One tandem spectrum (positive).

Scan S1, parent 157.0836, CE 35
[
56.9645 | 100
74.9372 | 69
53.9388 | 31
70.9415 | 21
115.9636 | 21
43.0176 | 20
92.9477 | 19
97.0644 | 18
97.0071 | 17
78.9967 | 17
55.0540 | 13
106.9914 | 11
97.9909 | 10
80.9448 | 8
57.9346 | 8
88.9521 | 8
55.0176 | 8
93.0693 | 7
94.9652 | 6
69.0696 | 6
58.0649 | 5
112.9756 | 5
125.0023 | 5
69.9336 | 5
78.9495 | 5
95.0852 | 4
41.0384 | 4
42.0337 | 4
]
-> Best ion formula, uncertain: C6H14NaO3+. The call may need more than this one scan. Much of the strong signal is not assigned to this ion. The spectrum may be mixed. Elutes at 5.6 min.

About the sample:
Organism: Homo sapiens
Instrument: Thermo Orbitrap Fusion Lumos Tribrid
Time: day 28 after CAR T infusion
Material: bone marrow serum
Treatment: CD19 CAR T cell therapy
Method: reversed-phase positive
Clinical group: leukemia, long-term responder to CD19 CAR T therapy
Sample metadata: sample source: Bone marrow serum
Study: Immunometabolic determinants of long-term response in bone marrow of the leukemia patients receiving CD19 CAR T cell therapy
